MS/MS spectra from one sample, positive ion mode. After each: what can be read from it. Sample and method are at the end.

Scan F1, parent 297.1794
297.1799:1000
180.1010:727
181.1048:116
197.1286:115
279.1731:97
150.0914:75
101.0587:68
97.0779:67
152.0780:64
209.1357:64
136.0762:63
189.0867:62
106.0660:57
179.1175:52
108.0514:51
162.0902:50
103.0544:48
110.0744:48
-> Small ions: 106.0660 C7H8N+, 103.0544 C8H7+. Eluted at 3.1 min.

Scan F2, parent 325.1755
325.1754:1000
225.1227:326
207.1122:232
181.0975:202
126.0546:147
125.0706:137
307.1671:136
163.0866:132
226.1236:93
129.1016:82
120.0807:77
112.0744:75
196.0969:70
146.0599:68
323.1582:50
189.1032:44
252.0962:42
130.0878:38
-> Ion formula probably C16H25N2O5+. A better scan would help confirm this. Eluted at 3.1 min.
Peak formulas, by exact mass: 325.1754 C16H25N2O5+ (precursor); 307.1671 C16H23N2O4+ (loss of H2O); 225.1227 C11H17N2O3+ (loss of C5H8O2); 207.1122 C11H15N2O2+ (loss of C5H10O3); 196.0969 C10H14NO3+ (loss of C6H11NO2); 189.1032 C11H13N2O+ (loss of C5H12O4); 181.0975 C9H13N2O2+ (loss of C7H12O3); 163.0866 C9H11N2O+ (loss of C7H14O4); 146.0599 C9H8NO+ (loss of C7H17NO4); 130.0878 C6H12NO2+ (loss of C10H13NO3); 129.1016 C6H13N2O+ (loss of C10H12O4); 126.0546 C6H8NO2+ (loss of C10H17NO3); 125.0706 C6H9N2O+; 120.0807 C8H10N+
Possible structures for C16H24N2O5 [M+H]+ (probability): Z-DAP(BOC)-OL, CC(C)(C)OC(=O)NCC(CO)NC(=O)OCc1ccccc1, p=5%; CC(C)(C)OC(=O)NC(CO)CNC(=O)OCc1ccccc1, p=3%; CC(C)(C)OC(=O)N1C(=O)CCC2(CNCC3(CC3)OC2)C1=O, p=3%; not listed, p=89%

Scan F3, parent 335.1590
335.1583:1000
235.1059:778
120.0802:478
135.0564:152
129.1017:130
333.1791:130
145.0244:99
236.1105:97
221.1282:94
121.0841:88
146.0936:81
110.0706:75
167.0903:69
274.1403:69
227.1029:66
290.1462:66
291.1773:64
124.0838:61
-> Ion formula probably C17H23N2O5+. A better scan would help confirm this. Eluted at 3.1 min.

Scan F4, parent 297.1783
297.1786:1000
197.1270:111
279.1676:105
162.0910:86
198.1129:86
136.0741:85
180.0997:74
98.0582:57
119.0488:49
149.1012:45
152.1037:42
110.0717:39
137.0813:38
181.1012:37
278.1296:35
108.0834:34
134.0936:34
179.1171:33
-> Precursor loses H2O to 279.1676. Eluted at 3.2 min.

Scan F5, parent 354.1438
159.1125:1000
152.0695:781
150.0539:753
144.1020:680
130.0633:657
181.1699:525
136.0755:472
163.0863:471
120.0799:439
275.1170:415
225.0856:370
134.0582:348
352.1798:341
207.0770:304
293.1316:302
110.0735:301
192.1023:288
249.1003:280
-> Candidate ion formulas, none certain: C12H25N3O7P+ (88% of fragment height). Eluted at 3.2 min.

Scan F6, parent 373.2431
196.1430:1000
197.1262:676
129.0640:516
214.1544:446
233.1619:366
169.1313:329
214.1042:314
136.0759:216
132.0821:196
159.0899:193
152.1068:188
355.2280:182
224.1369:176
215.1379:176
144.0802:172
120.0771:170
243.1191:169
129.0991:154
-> Ion C17H33N4O5+, likely [M+H]+ of C17H32N4O5; structure open. Eluted at 3.2 min.
Peak formulas, by exact mass: 233.1619 C9H21N4O3+ (loss of C8H12O2); 215.1379 C10H19N2O3+ (loss of C7H14N2O2); 214.1544 C10H20N3O2+ (loss of C7H13NO3); 197.1262 C5H17N4O4+ (loss of C12H16O); 152.1068 C9H14NO+; 144.0802 C10H10N+; 136.0759 C8H10NO+; 132.0821 C9H10N+; 120.0771 C3H10N3O2+

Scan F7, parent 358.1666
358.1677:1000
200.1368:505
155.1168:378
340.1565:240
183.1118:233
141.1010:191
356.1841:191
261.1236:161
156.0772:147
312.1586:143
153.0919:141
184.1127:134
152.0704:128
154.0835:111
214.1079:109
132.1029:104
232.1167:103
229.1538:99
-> Ion formula probably C20H24NO5+. A better scan would help confirm this. Eluted at 3.3 min.

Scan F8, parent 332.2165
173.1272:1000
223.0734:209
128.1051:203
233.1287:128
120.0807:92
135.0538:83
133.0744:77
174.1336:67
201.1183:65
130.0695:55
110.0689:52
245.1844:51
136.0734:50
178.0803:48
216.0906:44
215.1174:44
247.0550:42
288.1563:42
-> Composition C15H30N3O5+; not identified further. A better scan would help confirm this. Eluted at 3.3 min.

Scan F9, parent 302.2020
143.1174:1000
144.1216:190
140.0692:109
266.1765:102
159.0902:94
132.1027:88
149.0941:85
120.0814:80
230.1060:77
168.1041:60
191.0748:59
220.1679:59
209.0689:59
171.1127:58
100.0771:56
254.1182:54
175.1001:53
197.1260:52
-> Small ions: 100.0771 C5H10NO+. Eluted at 3.4 min.

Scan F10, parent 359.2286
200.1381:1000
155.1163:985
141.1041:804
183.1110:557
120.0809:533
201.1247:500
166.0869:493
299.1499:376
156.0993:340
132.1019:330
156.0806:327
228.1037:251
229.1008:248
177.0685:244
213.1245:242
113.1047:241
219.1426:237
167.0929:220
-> [M+H]+ of C16H30N4O5; a weak lead is Asn-Ile-Leu, CCC(C)C(NC(=O)C(N)CC(N)=O)C(=O)NC(CC(C)C)C(=O)O or something close to it. A better scan would help confirm this. Eluted at 3.4 min.
Peak formulas, by exact mass: 213.1245 C10H17N2O3+ (loss of C6H14N2O2); 201.1247 C9H17N2O3+ (loss of C7H14N2O2); 200.1381 C9H18N3O2+ (loss of C7H13NO3); 183.1110 C4H15N4O4+ (loss of C12H16O); 166.0869 C9H12NO2+ (loss of C7H19N3O3); 156.0806 C11H10N+; 141.1041 C7H13N2O+; 132.1019 C6H14NO2+; 120.0809 C8H10N+

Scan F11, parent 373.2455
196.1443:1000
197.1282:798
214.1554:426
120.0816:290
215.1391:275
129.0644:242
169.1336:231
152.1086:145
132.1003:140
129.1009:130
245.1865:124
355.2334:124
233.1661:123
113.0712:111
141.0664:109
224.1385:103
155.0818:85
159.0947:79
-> [M+H]+ of C17H32N4O5; a weak lead is Gln-Ile-Leu, CCC(C)C(NC(=O)C(N)CCC(N)=O)C(=O)NC(CC(C)C)C(=O)O or something close to it. Eluted at 3.4 min.
Peak formulas, by exact mass: 355.2334 C17H31N4O4+ (loss of H2O); 245.1865 C12H25N2O3+ (loss of C5H8N2O2); 233.1661 C14H21N2O+ (loss of C3H12N2O4); 224.1385 C11H18N3O2+ (loss of C6H15NO3); 215.1391 C10H19N2O3+ (loss of C7H14N2O2); 214.1554 C10H20N3O2+ (loss of C7H13NO3); 197.1282 C10H17N2O2+ (loss of C7H16N2O3); 196.1443 C10H18N3O+ (loss of C7H15NO4); 169.1336 C9H17N2O+; 155.0818 C7H11N2O2+; 152.1086 C9H14NO+; 141.0664 C6H9N2O2+; 120.0816 C8H10N+; 113.0712 C5H9N2O+

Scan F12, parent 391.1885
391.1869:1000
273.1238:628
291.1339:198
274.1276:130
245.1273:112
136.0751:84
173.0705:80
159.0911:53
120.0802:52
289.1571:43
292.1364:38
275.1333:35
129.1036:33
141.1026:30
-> Candidate ion formulas, none certain: C20H27N2O6+ (91% of fragment height). Precursor loses C6H10O4 to 245.1273. Small ions: 129.1036 C6H13N2O+. Eluted at 3.4 min.

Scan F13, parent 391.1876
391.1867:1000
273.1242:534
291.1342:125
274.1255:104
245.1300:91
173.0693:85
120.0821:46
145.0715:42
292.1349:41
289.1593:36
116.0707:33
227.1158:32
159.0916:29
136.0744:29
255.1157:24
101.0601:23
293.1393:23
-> Precursor loses C6H10O4 to 245.1300. Small ions: 120.0821 C8H10N+, 116.0707 C5H10NO2+. Eluted at 3.5 min.

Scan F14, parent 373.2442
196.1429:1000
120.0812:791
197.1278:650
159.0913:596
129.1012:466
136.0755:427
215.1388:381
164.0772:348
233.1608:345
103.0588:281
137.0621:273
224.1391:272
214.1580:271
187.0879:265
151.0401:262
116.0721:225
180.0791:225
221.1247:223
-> Ion C17H33N4O5+, likely [M+H]+ of C17H32N4O5; structure open. A better scan would help confirm this. Eluted at 3.5 min.
Peak formulas, by exact mass: 233.1608 C9H21N4O3+ (loss of C8H12O2); 224.1391 C11H18N3O2+ (loss of C6H15NO3); 221.1247 C7H17N4O4+ (loss of C10H16O); 215.1388 C10H19N2O3+ (loss of C7H14N2O2); 214.1580 C15H20N+ (loss of C2H13N3O5); 197.1278 C10H17N2O2+ (loss of C7H16N2O3); 187.0879 C11H11N2O+ (loss of C6H22N2O4); 159.0913 C10H11N2+; 151.0401 C8H7O3+; 136.0755 C8H10NO+; 129.1012 C6H13N2O+; 120.0812 C8H10N+; 116.0721 C5H10NO2+

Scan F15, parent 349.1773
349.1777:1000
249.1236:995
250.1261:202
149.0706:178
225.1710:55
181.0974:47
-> Ion C18H25N2O5+, likely [M+H]+ of C18H24N2O5; structure open. A better scan would help confirm this. Eluted at 3.5 min.
Peak formulas, by exact mass: 349.1777 C18H25N2O5+ (precursor); 249.1236 C13H17N2O3+ (loss of C5H8O2); 181.0974 C9H13N2O2+ (loss of C9H12O3); 149.0706 C8H9N2O+

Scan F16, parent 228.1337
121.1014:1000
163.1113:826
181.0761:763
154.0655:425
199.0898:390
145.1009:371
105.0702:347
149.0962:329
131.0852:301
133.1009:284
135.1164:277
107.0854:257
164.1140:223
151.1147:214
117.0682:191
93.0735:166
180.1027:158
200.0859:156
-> Unassigned. Eluted at 3.5 min.

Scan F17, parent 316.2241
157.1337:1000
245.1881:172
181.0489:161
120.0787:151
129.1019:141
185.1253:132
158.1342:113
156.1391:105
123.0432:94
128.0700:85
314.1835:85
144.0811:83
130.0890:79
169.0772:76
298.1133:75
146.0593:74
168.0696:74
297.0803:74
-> Ion C15H30N3O4+, likely [M+H]+ of C15H29N3O4; structure open. A better scan would help confirm this. Eluted at 3.5 min.
Peak formulas, by exact mass: 245.1881 C12H25N2O3+ (loss of C3H5NO); 169.0772 C11H9N2+ (loss of C4H21NO4); 157.1337 C8H17N2O+ (loss of C7H13NO3); 156.1391 C9H18NO+ (loss of C6H12N2O3); 146.0593 C9H8NO+ (loss of C6H22N2O3); 144.0811 C10H10N+ (loss of C5H20N2O4); 129.1019 C6H13N2O+ (loss of C9H17NO3); 128.0700 C6H10NO2+ (loss of C9H20N2O2)
Possible structures for C15H29N3O4 [M+H]+ (probability): Leu-Ala-Leu, CC(C)CC(N)C(=O)NC(C)C(=O)NC(CC(C)C)C(=O)O, p=16%; Ala-Leu-Ile, CCC(C)C(NC(=O)C(CC(C)C)NC(=O)C(C)N)C(=O)O, p=8%; Ala-Ile-Ile, CCC(C)C(NC(=O)C(NC(=O)C(C)N)C(C)CC)C(=O)O, p=8%; Ala-Ile-Leu, CCC(C)C(NC(=O)C(C)N)C(=O)NC(CC(C)C)C(=O)O, p=6%; Ala-Leu-Leu, CC(C)CC(NC(=O)C(CC(C)C)NC(=O)C(C)N)C(=O)O, p=6%; not listed, p=56%

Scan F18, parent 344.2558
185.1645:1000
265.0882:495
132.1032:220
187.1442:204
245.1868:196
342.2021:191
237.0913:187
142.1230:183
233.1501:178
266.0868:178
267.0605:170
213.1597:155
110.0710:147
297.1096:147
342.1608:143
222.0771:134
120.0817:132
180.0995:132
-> Ion formula probably C17H34N3O4+. A better scan would help confirm this. Eluted at 3.6 min.

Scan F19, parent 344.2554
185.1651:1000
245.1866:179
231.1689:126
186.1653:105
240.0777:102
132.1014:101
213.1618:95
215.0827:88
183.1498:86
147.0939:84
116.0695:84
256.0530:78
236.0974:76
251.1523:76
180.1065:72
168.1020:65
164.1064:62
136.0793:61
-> Ion C17H34N3O4+, likely [M+H]+ of C17H33N3O4; structure open. Eluted at 3.7 min.
Peak formulas, by exact mass: 245.1866 C12H25N2O3+ (loss of C5H9NO); 231.1689 C11H23N2O3+ (loss of C6H11NO); 213.1618 C11H21N2O2+ (loss of C6H13NO2); 185.1651 C10H21N2O+ (loss of C7H13NO3); 183.1498 C10H19N2O+ (loss of C7H15NO3); 168.1020 C9H14NO2+ (loss of C8H20N2O2); 164.1064 C10H14NO+ (loss of C7H20N2O3); 132.1014 C6H14NO2+; 116.0695 C5H10NO2+
Possible structures for C17H33N3O4 [M+H]+ (probability): Val-Ile-Ile, CCC(C)C(NC(=O)C(NC(=O)C(N)C(C)C)C(C)CC)C(=O)O, p=22%; Val-Leu-Ile, CCC(C)C(NC(=O)C(CC(C)C)NC(=O)C(N)C(C)C)C(=O)O, p=11%; Val-Ile-Leu, CCC(C)C(NC(=O)C(N)C(C)C)C(=O)NC(CC(C)C)C(=O)O, p=6%; Ile-Val-Leu, CCC(C)C(N)C(=O)NC(C(=O)NC(CC(C)C)C(=O)O)C(C)C, p=3%; not listed, p=58%

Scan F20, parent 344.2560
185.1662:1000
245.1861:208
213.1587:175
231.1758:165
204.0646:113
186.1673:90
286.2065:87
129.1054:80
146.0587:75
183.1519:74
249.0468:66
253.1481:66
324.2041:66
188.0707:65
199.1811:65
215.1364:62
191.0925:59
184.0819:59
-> Ion formula probably C17H34N3O4+. Eluted at 3.7 min.
Peak formulas, by exact mass: 245.1861 C12H25N2O3+ (loss of C5H9NO); 231.1758 C16H23O+ (loss of CH11N3O3); 213.1587 C11H21N2O2+ (loss of C6H13NO2); 199.1811 C11H23N2O+ (loss of C6H11NO3); 188.0707 C11H10NO2+ (loss of C6H24N2O2); 185.1662 C10H21N2O+ (loss of C7H13NO3)
Possible structures for C17H33N3O4 [M+H]+ (probability): Val-Ile-Ile, CCC(C)C(NC(=O)C(NC(=O)C(N)C(C)C)C(C)CC)C(=O)O, p=19%; Val-Ile-Leu, CCC(C)C(NC(=O)C(N)C(C)C)C(=O)NC(CC(C)C)C(=O)O, p=12%; Val-Leu-Ile, CCC(C)C(NC(=O)C(CC(C)C)NC(=O)C(N)C(C)C)C(=O)O, p=6%; Ile-Val-Leu, CCC(C)C(N)C(=O)NC(C(=O)NC(CC(C)C)C(=O)O)C(C)C, p=6%; Leu-Val-Ile, CCC(C)C(NC(=O)C(NC(=O)C(N)CC(C)C)C(C)C)C(=O)O, p=4%; not listed, p=53%

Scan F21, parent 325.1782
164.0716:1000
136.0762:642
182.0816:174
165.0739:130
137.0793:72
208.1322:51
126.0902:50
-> Ion formula probably C16H25N2O5+. This spectrum alone may not be enough to confirm it. Eluted at 3.7 min.
Peak formulas, by exact mass: 208.1322 C12H18NO2+ (loss of C4H7NO3); 182.0816 C9H12NO3+ (loss of C7H13NO2); 164.0716 C9H10NO2+ (loss of C7H15NO3); 136.0762 C8H10NO+ (loss of C8H15NO4)

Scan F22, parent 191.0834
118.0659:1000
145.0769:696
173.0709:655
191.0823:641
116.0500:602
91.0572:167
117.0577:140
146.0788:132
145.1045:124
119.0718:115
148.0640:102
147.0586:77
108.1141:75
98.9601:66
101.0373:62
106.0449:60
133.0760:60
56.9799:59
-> Ion C10H11N2O2+, likely [M+H]+ of C10H10N2O2; structure open. Eluted at 3.8 min.
Peak formulas, by exact mass: 191.0823 C10H11N2O2+ (precursor); 173.0709 C10H9N2O+ (loss of H2O); 145.0769 C9H9N2+ (loss of CH2O2); 133.0760 C8H9N2+ (loss of C2H2O2); 118.0659 C8H8N+ (loss of C2H3NO2); 116.0500 C8H6N+ (loss of C2H5NO2)
Possible structures for C10H10N2O2 [M+H]+ (probability): 6,7-dimethyl-1,4-dihydroquinoxaline-2,3-dione, Cc1cc2[nH]c(=O)c(=O)[nH]c2cc1C, p=12%; not listed, p=88%

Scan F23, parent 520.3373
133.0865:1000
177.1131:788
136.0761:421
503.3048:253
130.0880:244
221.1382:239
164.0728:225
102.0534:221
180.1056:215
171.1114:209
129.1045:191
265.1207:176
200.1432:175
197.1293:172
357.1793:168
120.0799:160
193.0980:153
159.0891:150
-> Ion formula probably C22H50NO12+. Eluted at 3.8 min.
Peak formulas, by exact mass: 503.3048 C22H47O12+ (loss of NH3); 265.1207 C18H17O2+; 221.1382 C10H21O5+; 200.1432 C14H18N+; 177.1131 C8H17O4+; 133.0865 C6H13O3+

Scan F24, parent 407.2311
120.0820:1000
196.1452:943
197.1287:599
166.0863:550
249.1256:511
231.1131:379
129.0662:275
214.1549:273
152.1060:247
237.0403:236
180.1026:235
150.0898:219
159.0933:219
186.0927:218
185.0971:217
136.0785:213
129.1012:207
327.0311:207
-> Ion formula probably C20H31N4O5+. A better scan would help confirm this. Eluted at 3.9 min.
Peak formulas, by exact mass: 249.1256 C13H17N2O3+ (loss of C7H14N2O2); 231.1131 C13H15N2O2+ (loss of C7H16N2O3); 214.1549 C10H20N3O2+ (loss of C10H11NO3); 197.1287 C10H17N2O2+; 196.1452 C10H18N3O+; 186.0927 C12H12NO+; 185.0971 C13H13O+; 180.1026 C10H14NO2+; 166.0863 C9H12NO2+; 159.0933 C10H11N2+; 129.1012 C6H13N2O+; 129.0662 C5H9N2O2+; 120.0820 C8H10N+

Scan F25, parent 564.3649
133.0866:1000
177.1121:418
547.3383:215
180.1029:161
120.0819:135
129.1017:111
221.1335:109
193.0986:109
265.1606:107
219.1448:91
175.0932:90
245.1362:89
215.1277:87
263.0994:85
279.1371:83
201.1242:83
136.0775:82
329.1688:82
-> Likely dodecaethylene glycol, OCCOCCOCCOCCOCCOCCOCCOCCOCCOCCOCCOCCO (C24H50O13, [M+NH4]+). Eluted at 3.9 min.
Peak formulas, by exact mass: 547.3383 C24H51O13+ (loss of NH3); 279.1371 C19H19O2+; 265.1606 C19H21O+; 221.1335 C17H17+; 215.1277 C11H19O4+; 180.1029 C10H14NO2+; 177.1121 C8H17O4+; 133.0866 C6H13O3+
Possible structures for C24H50O13 [M+NH4]+ (probability): dodecaethylene glycol, OCCOCCOCCOCCOCCOCCOCCOCCOCCOCCOCCOCCO, p=82%; not listed, p=18%

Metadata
Organisms in the study include: Homo sapiens, Rattus norvegicus
Acquired on: maXis
Preparation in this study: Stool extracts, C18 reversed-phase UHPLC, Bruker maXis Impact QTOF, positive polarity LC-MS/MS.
Sample: material: stool; method: C18 RP-UHPLC, positive mode, Bruker maXis Impact
Project: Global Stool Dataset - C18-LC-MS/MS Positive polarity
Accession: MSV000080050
